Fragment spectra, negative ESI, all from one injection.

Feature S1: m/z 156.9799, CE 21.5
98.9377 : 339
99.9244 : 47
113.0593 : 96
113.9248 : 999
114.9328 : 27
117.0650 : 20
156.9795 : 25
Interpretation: Reads as inorganic or metal-containing ion. Confidence 0.80. Retention time: 225 s.

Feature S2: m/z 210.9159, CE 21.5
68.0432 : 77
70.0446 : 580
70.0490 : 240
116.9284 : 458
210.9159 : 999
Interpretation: Reads as inorganic or metal-containing ion. This scan alone may not settle the call. Confidence 0.78. Retention time: 237 s.

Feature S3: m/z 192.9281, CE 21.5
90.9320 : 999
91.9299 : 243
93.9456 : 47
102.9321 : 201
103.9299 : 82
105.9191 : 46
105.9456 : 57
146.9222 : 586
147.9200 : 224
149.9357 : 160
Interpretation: Reads as inorganic or metal-containing ion. Confidence 0.80. Retention time: 229 s.

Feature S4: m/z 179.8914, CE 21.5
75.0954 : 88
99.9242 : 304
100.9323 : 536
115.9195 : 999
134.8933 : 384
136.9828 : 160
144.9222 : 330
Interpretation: Reads as inorganic or metal-containing ion. Confidence 0.80. Retention time: 239 s.

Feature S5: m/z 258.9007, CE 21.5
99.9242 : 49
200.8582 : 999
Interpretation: Reads as inorganic or metal-containing ion. This scan alone may not settle the call. Confidence 0.78. Retention time: 229 s.

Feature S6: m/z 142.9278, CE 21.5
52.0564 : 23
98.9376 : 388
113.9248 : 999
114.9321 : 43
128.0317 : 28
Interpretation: Reads as inorganic or metal-containing ion. This scan alone may not settle the call. Confidence 0.78. Retention time: 240 s.

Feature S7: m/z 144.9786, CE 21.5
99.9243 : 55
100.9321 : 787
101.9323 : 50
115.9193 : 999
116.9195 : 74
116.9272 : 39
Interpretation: Reads as inorganic or metal-containing ion. Confidence 0.80. The spectrum may be mixed. Retention time: 241 s.

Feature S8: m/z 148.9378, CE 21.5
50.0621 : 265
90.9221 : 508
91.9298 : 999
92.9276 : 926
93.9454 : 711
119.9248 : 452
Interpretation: Reads as inorganic or metal-containing ion. Confidence 0.80. The spectrum may be mixed. Retention time: 227 s.

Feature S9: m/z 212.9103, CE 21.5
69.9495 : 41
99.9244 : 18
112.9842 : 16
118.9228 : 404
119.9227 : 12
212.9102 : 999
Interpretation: Reads as inorganic or metal-containing ion. Confidence 0.80. Retention time: 240 s.

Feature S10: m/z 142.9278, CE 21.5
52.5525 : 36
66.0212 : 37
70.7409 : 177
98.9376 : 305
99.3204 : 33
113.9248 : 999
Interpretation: Reads as inorganic or metal-containing ion. This scan alone may not settle the call. Confidence 0.78. Retention time: 229 s.

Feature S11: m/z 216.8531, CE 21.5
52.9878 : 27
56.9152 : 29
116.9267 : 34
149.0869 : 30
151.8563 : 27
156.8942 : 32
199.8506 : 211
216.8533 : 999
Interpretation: Reads as inorganic or metal-containing ion. This scan alone may not settle the call. Confidence 0.78. Retention time: 235 s.

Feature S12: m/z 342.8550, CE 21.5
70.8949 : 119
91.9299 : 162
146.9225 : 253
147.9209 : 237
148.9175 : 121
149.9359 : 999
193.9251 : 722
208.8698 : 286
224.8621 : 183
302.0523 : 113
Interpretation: Reads as inorganic or metal-containing ion. Confidence 0.80. Retention time: 239 s.

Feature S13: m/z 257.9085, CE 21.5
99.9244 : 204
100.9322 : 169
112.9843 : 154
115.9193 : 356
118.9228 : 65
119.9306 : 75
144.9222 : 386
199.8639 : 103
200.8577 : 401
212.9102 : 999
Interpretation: Reads as inorganic or metal-containing ion. Confidence 0.80. Retention time: 240 s.

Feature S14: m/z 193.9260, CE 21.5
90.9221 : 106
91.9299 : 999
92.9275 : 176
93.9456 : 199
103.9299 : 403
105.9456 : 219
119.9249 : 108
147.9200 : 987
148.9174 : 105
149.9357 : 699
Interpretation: Reads as inorganic or metal-containing ion. Confidence 0.80. Retention time: 238 s.

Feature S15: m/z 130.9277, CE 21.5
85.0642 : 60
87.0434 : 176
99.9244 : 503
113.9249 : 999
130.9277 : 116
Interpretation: Reads as inorganic or metal-containing ion. Confidence 0.80. Retention time: 240 s.

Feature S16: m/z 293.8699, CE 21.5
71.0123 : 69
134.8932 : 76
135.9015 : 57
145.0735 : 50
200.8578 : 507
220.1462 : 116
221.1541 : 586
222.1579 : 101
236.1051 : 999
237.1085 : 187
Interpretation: Reads as inorganic or metal-containing ion. Confidence 0.80. The spectrum may be mixed. Retention time: 241 s.

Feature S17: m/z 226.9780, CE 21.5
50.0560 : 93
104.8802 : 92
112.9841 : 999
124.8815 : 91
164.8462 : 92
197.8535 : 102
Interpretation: Reads as inorganic or metal-containing ion. Confidence 0.65. Retention time: 227 s.

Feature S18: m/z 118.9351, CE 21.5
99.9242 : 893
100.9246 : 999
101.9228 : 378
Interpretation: Reads as inorganic or metal-containing ion. This scan alone may not settle the call. Confidence 0.78. The spectrum may be mixed. Retention time: 233 s.

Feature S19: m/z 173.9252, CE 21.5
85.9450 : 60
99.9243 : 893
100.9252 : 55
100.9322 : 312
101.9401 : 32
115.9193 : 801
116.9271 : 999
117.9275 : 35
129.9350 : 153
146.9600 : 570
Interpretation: Reads as inorganic or metal-containing ion. Confidence 0.80. Retention time: 227 s.

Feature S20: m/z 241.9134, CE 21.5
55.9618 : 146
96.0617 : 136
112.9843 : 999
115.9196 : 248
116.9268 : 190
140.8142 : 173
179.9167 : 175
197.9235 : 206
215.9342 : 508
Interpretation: Reads as inorganic or metal-containing ion. Confidence 0.80. Retention time: 237 s.

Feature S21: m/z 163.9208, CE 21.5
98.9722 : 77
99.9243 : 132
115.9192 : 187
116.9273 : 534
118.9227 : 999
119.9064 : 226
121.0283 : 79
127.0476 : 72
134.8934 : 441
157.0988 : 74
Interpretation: Reads as inorganic or metal-containing ion. Confidence 0.80. The spectrum may be mixed. Retention time: 232 s.

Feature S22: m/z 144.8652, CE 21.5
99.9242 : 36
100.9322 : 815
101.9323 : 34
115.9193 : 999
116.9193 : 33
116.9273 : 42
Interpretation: Reads as inorganic or metal-containing ion. Confidence 0.80. The spectrum may be mixed. Retention time: 238 s.

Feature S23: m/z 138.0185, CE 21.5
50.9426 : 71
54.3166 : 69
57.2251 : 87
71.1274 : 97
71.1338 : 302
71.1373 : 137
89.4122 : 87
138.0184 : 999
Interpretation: Reads as inorganic or metal-containing ion. This scan alone may not settle the call. Confidence 0.77. Retention time: 226 s.

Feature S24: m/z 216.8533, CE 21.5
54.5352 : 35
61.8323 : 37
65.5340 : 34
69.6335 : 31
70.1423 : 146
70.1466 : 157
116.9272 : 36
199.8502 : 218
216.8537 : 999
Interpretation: Reads as inorganic or metal-containing ion. This scan alone may not settle the call. Confidence 0.78. Retention time: 224 s.

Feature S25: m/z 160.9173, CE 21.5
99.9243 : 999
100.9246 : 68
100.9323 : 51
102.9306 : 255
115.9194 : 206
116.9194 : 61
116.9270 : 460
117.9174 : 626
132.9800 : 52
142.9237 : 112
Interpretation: Reads as inorganic or metal-containing ion. Confidence 0.80. The spectrum may be mixed. Retention time: 236 s.

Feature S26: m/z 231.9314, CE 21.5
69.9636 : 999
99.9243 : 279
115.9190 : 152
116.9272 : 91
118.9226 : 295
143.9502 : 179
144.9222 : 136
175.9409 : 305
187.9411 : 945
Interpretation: Reads as inorganic or metal-containing ion. Confidence 0.80. Retention time: 236 s.

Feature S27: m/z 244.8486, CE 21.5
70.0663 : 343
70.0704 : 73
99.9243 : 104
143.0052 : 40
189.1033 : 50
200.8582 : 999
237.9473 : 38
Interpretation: Reads as inorganic or metal-containing ion. Confidence 0.80. Retention time: 237 s.

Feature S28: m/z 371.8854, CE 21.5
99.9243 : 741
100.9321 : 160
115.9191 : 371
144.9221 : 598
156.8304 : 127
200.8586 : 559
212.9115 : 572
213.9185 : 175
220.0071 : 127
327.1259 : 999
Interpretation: Reads as inorganic or metal-containing ion. Confidence 0.80. The spectrum may be mixed. Retention time: 241 s.

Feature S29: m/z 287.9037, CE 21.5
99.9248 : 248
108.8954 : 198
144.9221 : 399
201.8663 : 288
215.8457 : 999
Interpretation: Reads as inorganic or metal-containing ion. This scan alone may not settle the call. Confidence 0.78. Retention time: 233 s.

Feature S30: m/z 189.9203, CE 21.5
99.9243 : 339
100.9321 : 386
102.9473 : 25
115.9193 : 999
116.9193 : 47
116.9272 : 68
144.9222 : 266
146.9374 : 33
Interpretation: Reads as inorganic or metal-containing ion. Confidence 0.80. Retention time: 239 s.

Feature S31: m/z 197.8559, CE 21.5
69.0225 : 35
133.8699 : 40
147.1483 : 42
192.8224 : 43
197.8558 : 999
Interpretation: Reads as inorganic or metal-containing ion. This scan alone may not settle the call. Confidence 0.78. Retention time: 231 s.

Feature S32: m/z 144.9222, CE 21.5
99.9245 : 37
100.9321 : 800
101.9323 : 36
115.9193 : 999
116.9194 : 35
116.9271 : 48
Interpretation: Reads as inorganic or metal-containing ion. Confidence 0.80. Retention time: 233 s.

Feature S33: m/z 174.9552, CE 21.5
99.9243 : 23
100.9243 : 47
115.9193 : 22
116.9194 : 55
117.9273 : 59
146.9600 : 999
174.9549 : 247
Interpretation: Reads as inorganic or metal-containing ion. Confidence 0.80. Retention time: 229 s.

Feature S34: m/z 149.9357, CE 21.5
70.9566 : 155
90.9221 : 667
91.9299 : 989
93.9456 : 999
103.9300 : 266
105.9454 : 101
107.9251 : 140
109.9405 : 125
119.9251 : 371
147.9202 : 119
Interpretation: Reads as inorganic or metal-containing ion. Confidence 0.80. Retention time: 236 s.

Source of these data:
Source: Solanum lycopersicum
Instrument: Thermo Q Exactive Plus Orbitrap
Sample: extract: isopropanol/chloroform/methanol lipid extraction; strain: Moneymaker; method: C30 reversed phase, negative mode; treatment: control (no waterlogging); material: roots; chromatography: Reversed phase; Thermo Accucore C30 (150 x 2.1mm,2.6um)
Dataset: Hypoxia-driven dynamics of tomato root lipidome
